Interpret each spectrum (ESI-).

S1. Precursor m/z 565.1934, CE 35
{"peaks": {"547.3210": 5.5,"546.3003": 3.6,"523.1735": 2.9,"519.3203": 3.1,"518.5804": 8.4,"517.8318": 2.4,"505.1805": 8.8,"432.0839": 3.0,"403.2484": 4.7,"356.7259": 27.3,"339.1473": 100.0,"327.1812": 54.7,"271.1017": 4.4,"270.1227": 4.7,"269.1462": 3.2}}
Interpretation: Ion formula probably C27H33O13-. A better scan would help confirm this. Elutes at 44.3 min.

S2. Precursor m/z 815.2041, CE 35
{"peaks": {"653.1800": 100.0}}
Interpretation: Composition C38H39O20-; not identified further. A better scan would help confirm this. Some main peaks are unassigned, so the spectrum may be mixed. Elutes at 45.0 min.

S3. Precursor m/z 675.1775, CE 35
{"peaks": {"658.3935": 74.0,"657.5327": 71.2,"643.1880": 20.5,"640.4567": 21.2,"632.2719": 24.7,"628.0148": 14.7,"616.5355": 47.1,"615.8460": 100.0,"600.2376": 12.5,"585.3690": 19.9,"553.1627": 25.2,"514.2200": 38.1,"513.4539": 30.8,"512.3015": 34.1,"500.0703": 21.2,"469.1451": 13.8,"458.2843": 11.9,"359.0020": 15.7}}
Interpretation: Ion formula probably C28H35O19-. Some main peaks are unassigned, so the spectrum may be mixed. Elutes at 44.9 min.

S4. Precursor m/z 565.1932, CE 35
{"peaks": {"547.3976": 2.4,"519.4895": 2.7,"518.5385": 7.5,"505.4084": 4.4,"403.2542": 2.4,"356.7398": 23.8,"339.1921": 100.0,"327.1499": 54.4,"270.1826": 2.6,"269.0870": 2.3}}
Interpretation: Ion formula probably C27H33O13-. A better scan would help confirm this. Some main peaks are unassigned, so the spectrum may be mixed. Elutes at 44.4 min.

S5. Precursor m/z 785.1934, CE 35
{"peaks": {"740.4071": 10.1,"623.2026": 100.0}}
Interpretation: Composition C37H37O19-; not identified further. A better scan would help confirm this. Elutes at 44.9 min.

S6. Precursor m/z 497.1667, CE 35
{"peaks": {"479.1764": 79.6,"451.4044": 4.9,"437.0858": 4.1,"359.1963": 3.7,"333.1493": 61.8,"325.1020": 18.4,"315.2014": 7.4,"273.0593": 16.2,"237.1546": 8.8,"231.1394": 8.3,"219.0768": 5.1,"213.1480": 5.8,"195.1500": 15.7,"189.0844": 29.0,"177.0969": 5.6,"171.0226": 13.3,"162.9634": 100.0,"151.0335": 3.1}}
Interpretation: Composition C23H29O12-; not identified further. A better scan would help confirm this. Some main peaks are unassigned, so the spectrum may be mixed. Elutes at 44.2 min.

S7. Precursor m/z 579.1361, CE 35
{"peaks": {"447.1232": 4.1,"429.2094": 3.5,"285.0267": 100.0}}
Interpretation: Ion formula probably C26H27O15-. A better scan would help confirm this. Elutes at 44.5 min.

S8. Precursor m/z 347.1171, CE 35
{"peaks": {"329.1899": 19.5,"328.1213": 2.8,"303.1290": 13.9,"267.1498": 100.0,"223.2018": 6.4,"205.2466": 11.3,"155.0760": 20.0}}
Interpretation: Composition C15H23O7S-; not identified further. A better scan would help confirm this. Some main peaks are unassigned, so the spectrum may be mixed. Elutes at 44.6 min.

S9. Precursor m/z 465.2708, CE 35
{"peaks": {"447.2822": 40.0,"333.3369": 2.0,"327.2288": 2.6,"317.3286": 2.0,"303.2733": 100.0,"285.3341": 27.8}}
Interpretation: Ion formula probably C22H41O10-. A better scan would help confirm this. Elutes at 44.5 min.

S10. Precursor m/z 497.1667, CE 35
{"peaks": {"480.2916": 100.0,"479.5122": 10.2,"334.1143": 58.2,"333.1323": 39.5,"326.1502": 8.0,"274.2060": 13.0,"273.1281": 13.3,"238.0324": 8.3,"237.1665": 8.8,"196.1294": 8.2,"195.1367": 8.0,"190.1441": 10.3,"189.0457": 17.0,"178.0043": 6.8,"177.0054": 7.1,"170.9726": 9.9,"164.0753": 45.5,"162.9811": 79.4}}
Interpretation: Composition C23H29O12-; not identified further. A better scan would help confirm this. Some main peaks are unassigned, so the spectrum may be mixed. Elutes at 44.3 min.

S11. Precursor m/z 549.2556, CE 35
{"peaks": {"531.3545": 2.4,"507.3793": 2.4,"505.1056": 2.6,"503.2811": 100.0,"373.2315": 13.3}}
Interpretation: Ion formula probably C25H41O13-. A better scan would help confirm this. Some main peaks are unassigned, so the spectrum may be mixed. Elutes at 45.0 min.

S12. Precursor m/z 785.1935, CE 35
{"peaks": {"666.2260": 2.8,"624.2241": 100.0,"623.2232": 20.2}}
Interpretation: Composition C37H37O19-; not identified further. A better scan would help confirm this. Elutes at 45.0 min.

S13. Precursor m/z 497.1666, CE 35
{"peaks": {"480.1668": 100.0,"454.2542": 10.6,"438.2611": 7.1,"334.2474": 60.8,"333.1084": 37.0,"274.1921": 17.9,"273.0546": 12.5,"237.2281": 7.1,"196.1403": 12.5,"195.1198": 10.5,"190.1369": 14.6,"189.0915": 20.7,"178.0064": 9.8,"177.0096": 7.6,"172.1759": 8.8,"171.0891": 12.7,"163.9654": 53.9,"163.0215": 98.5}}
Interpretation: Composition C23H29O12-; not identified further. A better scan would help confirm this. Some main peaks are unassigned, so the spectrum may be mixed. Elutes at 44.4 min.

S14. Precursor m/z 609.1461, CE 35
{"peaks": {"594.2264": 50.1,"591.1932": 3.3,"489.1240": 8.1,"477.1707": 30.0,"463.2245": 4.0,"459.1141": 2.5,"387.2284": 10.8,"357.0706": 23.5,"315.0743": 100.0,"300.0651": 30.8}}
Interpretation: Ion formula probably C27H29O16-. A better scan would help confirm this. Elutes at 44.7 min.

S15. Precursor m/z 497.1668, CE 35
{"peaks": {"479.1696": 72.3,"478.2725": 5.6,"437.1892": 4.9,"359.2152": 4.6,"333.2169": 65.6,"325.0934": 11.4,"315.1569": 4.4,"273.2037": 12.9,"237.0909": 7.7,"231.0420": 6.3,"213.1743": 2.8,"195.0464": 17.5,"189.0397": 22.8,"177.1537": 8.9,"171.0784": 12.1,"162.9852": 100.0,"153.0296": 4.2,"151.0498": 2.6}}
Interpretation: Composition C23H29O12-; not identified further. A better scan would help confirm this. Some main peaks are unassigned, so the spectrum may be mixed. Elutes at 44.3 min.

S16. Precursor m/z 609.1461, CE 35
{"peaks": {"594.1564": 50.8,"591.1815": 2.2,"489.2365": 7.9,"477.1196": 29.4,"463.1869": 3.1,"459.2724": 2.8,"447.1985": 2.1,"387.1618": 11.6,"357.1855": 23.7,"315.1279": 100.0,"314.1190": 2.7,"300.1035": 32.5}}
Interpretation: Ion formula probably C27H29O16-. A better scan would help confirm this. Elutes at 44.6 min.

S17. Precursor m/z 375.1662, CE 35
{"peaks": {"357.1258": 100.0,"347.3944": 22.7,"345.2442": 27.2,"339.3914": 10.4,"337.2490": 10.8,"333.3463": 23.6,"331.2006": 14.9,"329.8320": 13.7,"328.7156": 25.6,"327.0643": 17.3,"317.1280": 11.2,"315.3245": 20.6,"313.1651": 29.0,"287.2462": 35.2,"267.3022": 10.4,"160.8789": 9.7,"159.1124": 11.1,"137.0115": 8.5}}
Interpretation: Ion formula probably C17H27O9-. Some main peaks are unassigned, so the spectrum may be mixed. Elutes at 44.8 min.

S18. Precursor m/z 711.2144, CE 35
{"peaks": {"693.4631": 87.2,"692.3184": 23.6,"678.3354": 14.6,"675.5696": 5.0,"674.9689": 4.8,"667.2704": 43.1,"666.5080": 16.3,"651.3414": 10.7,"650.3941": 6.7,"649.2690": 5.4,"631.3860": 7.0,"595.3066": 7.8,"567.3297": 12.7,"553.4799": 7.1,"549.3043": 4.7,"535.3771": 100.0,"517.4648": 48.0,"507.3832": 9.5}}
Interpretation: Ion formula probably C32H39O18-. Some main peaks are unassigned, so the spectrum may be mixed. Elutes at 44.4 min.

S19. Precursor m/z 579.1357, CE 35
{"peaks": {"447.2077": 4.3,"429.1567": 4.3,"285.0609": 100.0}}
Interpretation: Ion formula probably C26H27O15-. Estimated probability 0.85. Elutes at 44.5 min.
Annotated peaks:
- 285.0609 = C12H13O8-
- 429.1567 = C23H25O8-

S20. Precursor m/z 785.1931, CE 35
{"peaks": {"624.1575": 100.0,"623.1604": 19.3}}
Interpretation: Composition C37H37O19-; not identified further. Elutes at 45.0 min.

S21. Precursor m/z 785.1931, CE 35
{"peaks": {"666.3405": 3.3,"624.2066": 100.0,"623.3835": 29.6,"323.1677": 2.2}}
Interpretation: Composition C37H37O19-; not identified further. A better scan would help confirm this. Some main peaks are unassigned, so the spectrum may be mixed. Elutes at 45.0 min.

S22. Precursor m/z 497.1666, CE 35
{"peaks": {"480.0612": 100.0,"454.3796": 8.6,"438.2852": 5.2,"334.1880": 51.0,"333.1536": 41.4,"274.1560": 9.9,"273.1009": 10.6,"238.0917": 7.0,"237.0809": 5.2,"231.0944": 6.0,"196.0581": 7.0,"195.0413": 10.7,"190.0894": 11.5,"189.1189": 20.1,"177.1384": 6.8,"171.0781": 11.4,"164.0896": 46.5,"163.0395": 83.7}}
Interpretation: Composition C23H29O12-; not identified further. A better scan would help confirm this. Some main peaks are unassigned, so the spectrum may be mixed. Elutes at 44.4 min.

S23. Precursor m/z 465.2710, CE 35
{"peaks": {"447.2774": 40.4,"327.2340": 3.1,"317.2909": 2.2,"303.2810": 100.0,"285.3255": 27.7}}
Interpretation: Ion formula probably C22H41O10-. A better scan would help confirm this. Some main peaks are unassigned, so the spectrum may be mixed. Elutes at 44.4 min.

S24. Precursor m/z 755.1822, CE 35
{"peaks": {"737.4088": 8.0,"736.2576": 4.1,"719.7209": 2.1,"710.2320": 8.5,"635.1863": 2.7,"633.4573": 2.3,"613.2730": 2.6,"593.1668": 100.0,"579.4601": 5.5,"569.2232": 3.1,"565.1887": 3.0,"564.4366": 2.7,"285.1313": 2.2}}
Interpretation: Ion formula probably C36H35O18-. Estimated probability 0.79. Elutes at 44.7 min.
Annotated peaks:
- 593.1668 = C31H29O12-

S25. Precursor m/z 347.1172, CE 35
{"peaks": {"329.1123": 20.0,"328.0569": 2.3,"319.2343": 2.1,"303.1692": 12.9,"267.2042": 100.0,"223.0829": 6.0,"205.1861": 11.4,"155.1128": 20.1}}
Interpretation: Composition C15H23O7S-; not identified further. A better scan would help confirm this. Some main peaks are unassigned, so the spectrum may be mixed. Elutes at 44.5 min.

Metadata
Listed for the study as a whole: Petroselinum crispum, blank sample
Acquired on: LTQ-FT (Thermo Fisher Scientific)
Sample: tissue: shoot; cultivar: Paramount; treatment: greenhouse grown, 34S labeled; organism: Petroselinum crispum
Project: LC-MS analysis of parsley
